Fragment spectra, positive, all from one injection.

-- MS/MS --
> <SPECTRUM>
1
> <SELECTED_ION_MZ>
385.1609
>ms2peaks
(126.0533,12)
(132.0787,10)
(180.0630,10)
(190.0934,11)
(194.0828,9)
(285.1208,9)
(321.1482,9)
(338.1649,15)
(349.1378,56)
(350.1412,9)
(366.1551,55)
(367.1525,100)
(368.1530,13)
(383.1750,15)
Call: Tentative composition C20H26NaO6+. A better scan would help confirm this. RT = 202 s

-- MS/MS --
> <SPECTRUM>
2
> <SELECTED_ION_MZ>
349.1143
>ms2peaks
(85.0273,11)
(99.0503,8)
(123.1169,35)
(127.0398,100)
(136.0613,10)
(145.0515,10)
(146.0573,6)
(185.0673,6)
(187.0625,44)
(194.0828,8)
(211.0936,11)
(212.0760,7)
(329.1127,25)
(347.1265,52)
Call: Mass differences fit C6H10O5 to 187.0625. Small ions: 123.1169 C9H15+. No confident formula. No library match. RT = 202 s

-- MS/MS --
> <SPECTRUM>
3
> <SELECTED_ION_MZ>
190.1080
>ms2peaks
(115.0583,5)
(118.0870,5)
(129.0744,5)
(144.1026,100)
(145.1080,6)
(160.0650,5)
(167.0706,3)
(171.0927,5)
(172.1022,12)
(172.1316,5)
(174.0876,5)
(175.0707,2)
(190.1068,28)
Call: The ion is C8H16NO4+. A better scan would help confirm this. RT = 195 s.
Fragment ions: 118.0870 = C5H12NO2+ (loss of C3H4O2); 144.1026 = C7H14NO2+ (loss of CH2O2); 190.1068 = C8H16NO4+ (precursor)

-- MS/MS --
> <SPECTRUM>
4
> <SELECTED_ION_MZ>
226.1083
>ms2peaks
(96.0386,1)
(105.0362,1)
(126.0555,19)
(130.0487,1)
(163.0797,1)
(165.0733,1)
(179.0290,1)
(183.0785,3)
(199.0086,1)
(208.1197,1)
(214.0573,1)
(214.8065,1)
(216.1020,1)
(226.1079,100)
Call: Tentative composition C11H16NO4+. RT = 194 s.
Fragment ions: 126.0555 = C6H8NO2+ (loss of C5H8O2); 226.1079 = C11H16NO4+ (precursor)

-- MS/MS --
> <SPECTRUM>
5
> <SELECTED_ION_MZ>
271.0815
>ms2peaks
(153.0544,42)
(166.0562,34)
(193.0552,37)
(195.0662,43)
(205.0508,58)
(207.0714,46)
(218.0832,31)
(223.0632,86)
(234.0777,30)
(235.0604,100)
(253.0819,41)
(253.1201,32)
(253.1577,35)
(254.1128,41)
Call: Mass differences fit 2 H2O to 235.0604. No confident formula. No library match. RT = 188 s

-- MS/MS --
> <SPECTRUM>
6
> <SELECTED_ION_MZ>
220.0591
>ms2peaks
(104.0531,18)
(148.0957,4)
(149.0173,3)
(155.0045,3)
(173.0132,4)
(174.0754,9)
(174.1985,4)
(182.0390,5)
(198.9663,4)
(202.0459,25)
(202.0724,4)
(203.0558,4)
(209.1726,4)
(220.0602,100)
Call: The ion is C9H11NNaO4+. Another ion of the same compound would help confirm this. RT = 165 s

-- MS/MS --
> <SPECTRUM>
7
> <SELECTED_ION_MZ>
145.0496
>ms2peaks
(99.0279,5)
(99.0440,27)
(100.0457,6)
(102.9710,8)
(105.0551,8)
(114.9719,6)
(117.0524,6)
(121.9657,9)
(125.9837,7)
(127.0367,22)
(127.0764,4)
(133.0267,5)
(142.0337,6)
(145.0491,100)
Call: The ion is C6H9O4+. RT = 168 s

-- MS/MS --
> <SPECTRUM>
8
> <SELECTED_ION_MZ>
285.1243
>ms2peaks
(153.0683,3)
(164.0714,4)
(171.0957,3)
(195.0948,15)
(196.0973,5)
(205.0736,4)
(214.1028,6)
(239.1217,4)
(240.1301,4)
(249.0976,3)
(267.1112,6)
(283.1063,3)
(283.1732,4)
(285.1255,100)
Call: Tentative composition C16H17N2O3+. A better scan would help confirm this. RT = 205 s

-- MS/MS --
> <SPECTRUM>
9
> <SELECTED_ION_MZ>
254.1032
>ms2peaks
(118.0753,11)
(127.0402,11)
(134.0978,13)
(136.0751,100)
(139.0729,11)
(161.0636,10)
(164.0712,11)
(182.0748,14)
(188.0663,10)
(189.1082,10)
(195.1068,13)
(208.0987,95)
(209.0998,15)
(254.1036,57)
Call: Tentatively N-Lactoyl-tyrosine (N-Lac-Tyr), CC(O)C(=O)NC(Cc1ccc(O)cc1)C(=O)O or a related isomer (C12H15NO5, [M+H]+). RT = 194 s.
Fragment ions: 127.0402 = C6H7O3+ (loss of C6H9NO2); 134.0978 = C9H12N+ (loss of C3H4O5); 136.0751 = C8H10NO+ (loss of C4H6O4); 164.0712 = C9H10NO2+ (loss of C3H6O3); 208.0987 = C11H14NO3+ (loss of CH2O2); 254.1036 = C12H16NO5+ (precursor)
Possible structures for C12H15NO5 [M+H]+ (probability): 37% N-Lactoyl-tyrosine (N-Lac-Tyr), CC(O)C(=O)NC(Cc1ccc(O)cc1)C(=O)O; 63% not listed

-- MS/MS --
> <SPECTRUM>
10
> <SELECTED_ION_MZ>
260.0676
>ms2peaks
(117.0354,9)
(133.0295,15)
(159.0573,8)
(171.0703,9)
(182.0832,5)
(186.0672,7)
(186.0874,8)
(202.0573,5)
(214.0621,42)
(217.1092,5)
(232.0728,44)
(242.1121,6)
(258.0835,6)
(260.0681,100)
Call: Likely formula C12H9N3O4 ([M+H]+, ion C12H10N3O4+). RT = 195 s.
Fragment ions: 133.0295 = C8H5O2+ (loss of C4H5N3O2); 186.0672 = C10H8N3O+ (loss of C2H2O3); 214.0621 = C11H8N3O2+ (loss of CH2O2); 232.0728 = C11H10N3O3+ (loss of CO); 260.0681 = C12H10N3O4+ (precursor)

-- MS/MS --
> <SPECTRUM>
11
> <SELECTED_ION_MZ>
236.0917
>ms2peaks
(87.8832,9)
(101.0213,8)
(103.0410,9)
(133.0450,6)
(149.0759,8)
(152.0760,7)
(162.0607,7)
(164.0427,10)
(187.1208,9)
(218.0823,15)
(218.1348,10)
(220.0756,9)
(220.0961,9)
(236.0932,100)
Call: Likely formula C12H13NO4 ([M+H]+, ion C12H14NO4+). RT = 170 s

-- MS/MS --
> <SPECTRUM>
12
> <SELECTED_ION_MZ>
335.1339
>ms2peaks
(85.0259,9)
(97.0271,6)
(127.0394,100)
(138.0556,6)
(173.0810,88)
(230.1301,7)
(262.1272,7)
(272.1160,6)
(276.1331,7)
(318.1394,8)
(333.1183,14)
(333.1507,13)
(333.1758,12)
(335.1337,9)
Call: Tentative composition C14H23O9+. RT = 201 s.
Fragment ions: 127.0394 = C6H7O3+; 173.0810 = C8H13O4+ (loss of C6H10O5); 335.1337 = C14H23O9+ (precursor)

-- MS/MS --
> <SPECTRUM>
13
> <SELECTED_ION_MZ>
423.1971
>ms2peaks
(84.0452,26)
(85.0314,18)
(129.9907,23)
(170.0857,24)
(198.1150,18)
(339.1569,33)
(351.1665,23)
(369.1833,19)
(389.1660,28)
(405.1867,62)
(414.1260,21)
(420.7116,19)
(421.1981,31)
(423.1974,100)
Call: Tentative composition C17H31N2O10+. A better scan would help confirm this. RT = 183 s.
Fragment ions: 84.0452 = C4H6NO+; 129.9907 = C4H2O5+•; 198.1150 = C13H14N2+•; 339.1569 = C16H23N2O6+ (loss of CH8O4); 351.1665 = C15H27O9+ (loss of C2H4N2O); 389.1660 = C17H27NO9+•; 405.1867 = C17H29N2O9+ (loss of H2O); 423.1974 = C17H31N2O10+ (precursor)

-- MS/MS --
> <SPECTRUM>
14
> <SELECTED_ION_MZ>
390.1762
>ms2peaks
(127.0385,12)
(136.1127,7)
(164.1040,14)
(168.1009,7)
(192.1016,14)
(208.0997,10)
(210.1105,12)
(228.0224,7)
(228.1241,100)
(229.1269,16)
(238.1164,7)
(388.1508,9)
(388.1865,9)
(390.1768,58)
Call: Tentative composition C17H28NO9+. RT = 195 s.
Fragment ions: 127.0385 = C6H7O3+; 136.1127 = C9H14N+; 192.1016 = C11H14NO2+ (loss of C6H14O7); 228.1241 = C11H18NO4+ (loss of C6H10O5); 390.1768 = C17H28NO9+ (precursor)

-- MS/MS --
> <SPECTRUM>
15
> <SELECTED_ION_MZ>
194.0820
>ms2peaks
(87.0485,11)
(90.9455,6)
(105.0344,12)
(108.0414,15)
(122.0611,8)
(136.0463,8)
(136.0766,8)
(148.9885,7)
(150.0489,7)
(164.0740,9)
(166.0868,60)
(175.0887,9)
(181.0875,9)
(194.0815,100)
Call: Tentative composition C10H12NO3+. RT = 207 s.
Fragment ions: 105.0344 = C7H5O+ (loss of C3H7NO2); 122.0611 = C7H8NO+ (loss of C3H4O2); 136.0766 = C8H10NO+ (loss of C2H2O2); 166.0868 = C9H12NO2+ (loss of CO); 194.0815 = C10H12NO3+ (precursor)

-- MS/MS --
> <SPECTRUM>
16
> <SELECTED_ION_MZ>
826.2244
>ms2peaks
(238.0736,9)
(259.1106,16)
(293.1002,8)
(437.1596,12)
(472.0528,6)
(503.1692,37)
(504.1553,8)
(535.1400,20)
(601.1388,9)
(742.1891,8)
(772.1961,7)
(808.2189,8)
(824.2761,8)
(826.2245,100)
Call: Mass differences fit H2O to 808.2189, 3 H2O to 772.1961. No confident formula. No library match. RT = 172 s

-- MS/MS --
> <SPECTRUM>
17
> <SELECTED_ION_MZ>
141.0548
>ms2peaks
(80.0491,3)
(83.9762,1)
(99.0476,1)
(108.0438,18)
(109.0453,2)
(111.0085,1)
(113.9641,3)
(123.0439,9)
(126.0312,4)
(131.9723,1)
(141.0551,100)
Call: Likely formula C7H8O3 ([M+H]+, ion C7H9O3+). RT = 206 s

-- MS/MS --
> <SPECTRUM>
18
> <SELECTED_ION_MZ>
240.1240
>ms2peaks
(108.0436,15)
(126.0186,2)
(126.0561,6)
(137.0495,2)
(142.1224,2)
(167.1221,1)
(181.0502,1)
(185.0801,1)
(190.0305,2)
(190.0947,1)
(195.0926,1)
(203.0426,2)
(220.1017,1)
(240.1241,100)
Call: Tentative composition C12H18NO4+. A better scan would help confirm this. RT = 191 s.
Fragment ions: 108.0436 = C6H6NO+ (loss of C6H12O3); 126.0186 = C5H4NO3+ (loss of C7H14O); 126.0561 = C6H8NO2+ (loss of C6H10O2); 142.1224 = C8H16NO+ (loss of C4H2O3); 181.0502 = C9H9O4+ (loss of C3H9N); 185.0801 = C9H13O4+ (loss of C3H5N); 240.1241 = C12H18NO4+ (precursor)

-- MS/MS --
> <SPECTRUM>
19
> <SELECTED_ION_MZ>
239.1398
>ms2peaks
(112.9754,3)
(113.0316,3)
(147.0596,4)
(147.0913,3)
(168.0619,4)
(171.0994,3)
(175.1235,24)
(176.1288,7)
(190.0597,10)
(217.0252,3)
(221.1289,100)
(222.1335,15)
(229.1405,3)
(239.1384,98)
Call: Likely formula C12H18N2O3 ([M+H]+, ion C12H19N2O3+). A better scan would help confirm this. RT = 208 s.
Fragment ions: 175.1235 = C11H15N2+ (loss of CH2O2 + H2O); 221.1289 = C12H17N2O2+ (loss of H2O); 239.1384 = C12H19N2O3+ (precursor)

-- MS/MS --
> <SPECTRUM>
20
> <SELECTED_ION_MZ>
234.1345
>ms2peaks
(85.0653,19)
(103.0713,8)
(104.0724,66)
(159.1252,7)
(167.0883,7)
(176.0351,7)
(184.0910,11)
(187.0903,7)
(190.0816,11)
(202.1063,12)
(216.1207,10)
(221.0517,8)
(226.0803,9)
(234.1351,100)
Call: Likely formula C10H19NO5 ([M+H]+, ion C10H20NO5+). RT = 198 s

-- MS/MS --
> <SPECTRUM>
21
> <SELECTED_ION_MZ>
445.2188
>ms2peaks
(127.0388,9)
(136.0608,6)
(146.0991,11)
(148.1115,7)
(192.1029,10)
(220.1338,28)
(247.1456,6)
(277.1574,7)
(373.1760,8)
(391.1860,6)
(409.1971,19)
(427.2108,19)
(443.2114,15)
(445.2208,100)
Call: Mass differences fit H2O to 427.2108, 2 H2O to 409.1971, 3 H2O to 391.1860. Tentative formulas, best first: C20H33N2O9+ (80% of fragment height). The first would be C20H32N2O9 as [M+H]+. Under C20H33N2O9+: fragments: 427.2108 C20H31N2O8+, 409.1971 C20H29N2O7+, 391.1860 C20H27N2O6+, 373.1760 C20H25N2O5+, 277.1574 C15H21N2O3+, 247.1456 C14H19N2O2+, 220.1338 C13H18NO2+, 192.1029 C11H14NO2+, 148.1115 C10H14N+, 136.0608 C4H10NO4+, 127.0388 C6H7O3+. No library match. RT = 198 s

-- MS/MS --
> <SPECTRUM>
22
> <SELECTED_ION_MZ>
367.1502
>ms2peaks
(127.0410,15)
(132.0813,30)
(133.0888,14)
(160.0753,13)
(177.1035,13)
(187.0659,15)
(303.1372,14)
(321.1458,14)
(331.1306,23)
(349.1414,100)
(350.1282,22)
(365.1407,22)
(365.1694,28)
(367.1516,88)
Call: Mass differences fit H2O to 349.1414, 2 H2O to 331.1306, CH2O2 to 321.1458. Small ions: 132.0813 C9H10N+. No confident formula. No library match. RT = 201 s

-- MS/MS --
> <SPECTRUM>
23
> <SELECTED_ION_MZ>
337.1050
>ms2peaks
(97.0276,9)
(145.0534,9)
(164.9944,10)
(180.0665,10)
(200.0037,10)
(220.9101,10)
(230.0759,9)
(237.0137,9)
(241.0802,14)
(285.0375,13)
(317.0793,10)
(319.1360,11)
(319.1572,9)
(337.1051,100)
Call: Tentative composition C18H18NaO5+. Another ion of the same compound would help confirm this. RT = 172 s

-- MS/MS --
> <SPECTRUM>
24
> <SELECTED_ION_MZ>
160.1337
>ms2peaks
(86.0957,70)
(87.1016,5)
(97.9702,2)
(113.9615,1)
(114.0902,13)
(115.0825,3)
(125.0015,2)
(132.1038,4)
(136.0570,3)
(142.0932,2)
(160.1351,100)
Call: The ion is C8H18NO2+. A better scan would help confirm this. RT = 204 s.
Fragment ions: 86.0957 = C5H12N+ (loss of C3H6O2); 160.1351 = C8H18NO2+ (precursor)

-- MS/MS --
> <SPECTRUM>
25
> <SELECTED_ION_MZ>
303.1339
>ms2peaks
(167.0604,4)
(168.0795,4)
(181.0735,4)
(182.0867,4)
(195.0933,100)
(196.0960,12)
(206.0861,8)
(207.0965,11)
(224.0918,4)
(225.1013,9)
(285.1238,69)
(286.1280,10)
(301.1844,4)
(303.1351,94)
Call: Tentatively Aspergillspin B, OCC(O)C(O)CC(O)c1nccc2c1[nH]c1ccccc12 (C16H18N2O4, [M+H]+). RT = 202 s.
Fragment ions: 167.0604 = C11H7N2+ (loss of C5H12O4); 195.0933 = C13H11N2+ (loss of C3H8O4); 224.0918 = C11H14NO4+ (loss of C5H5N); 225.1013 = C14H13N2O+ (loss of C2H6O3); 285.1238 = C16H17N2O3+ (loss of H2O); 303.1351 = C16H19N2O4+ (precursor)
Possible structures for C16H18N2O4 [M+H]+ (probability): 59% Aspergillspin B, OCC(O)C(O)CC(O)c1nccc2c1[nH]c1ccccc12; 41% not listed

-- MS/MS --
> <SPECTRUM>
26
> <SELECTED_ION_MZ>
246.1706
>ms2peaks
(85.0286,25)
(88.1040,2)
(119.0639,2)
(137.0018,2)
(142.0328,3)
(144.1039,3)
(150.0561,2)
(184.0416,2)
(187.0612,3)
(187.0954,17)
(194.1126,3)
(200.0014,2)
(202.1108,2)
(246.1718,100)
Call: The ion is C12H24NO4+. RT = 189 s

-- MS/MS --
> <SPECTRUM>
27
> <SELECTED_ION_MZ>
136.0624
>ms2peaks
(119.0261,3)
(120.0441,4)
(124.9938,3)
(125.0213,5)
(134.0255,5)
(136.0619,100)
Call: Tentative composition C5H6N5+. RT = 168 s

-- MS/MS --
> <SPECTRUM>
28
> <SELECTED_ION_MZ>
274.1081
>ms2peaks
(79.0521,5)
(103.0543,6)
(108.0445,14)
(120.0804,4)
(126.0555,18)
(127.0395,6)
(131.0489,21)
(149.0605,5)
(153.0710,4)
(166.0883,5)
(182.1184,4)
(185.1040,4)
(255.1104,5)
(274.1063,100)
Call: Likely formula C15H15NO4 ([M+H]+, ion C15H16NO4+). RT = 209 s.
Fragment ions: 103.0543 = C8H7+ (loss of C7H9NO4); 108.0445 = C6H6NO+ (loss of C9H10O3); 120.0804 = C8H10N+ (loss of C7H6O4); 126.0555 = C6H8NO2+ (loss of C9H8O2); 127.0395 = C6H7O3+ (loss of C9H9NO); 131.0489 = C9H7O+ (loss of C6H9NO3); 149.0605 = C9H9O2+ (loss of C6H7NO2); 153.0710 = C12H9+ (loss of C3H7NO4); 274.1063 = C15H16NO4+ (precursor)

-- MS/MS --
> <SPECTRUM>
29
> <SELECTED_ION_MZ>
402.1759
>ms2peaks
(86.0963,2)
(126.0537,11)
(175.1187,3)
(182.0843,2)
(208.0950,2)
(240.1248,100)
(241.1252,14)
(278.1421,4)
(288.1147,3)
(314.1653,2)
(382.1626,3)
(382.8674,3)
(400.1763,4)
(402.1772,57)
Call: Likely formula C18H27NO9 ([M+H]+, ion C18H28NO9+). A better scan would help confirm this. RT = 198 s.
Fragment ions: 240.1248 = C12H18NO4+ (loss of C6H10O5); 402.1772 = C18H28NO9+ (precursor)

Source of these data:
Sample origin: Mus musculus
MS platform: maXis
Material: liver
Treatment: saline, Streptococcus
Study: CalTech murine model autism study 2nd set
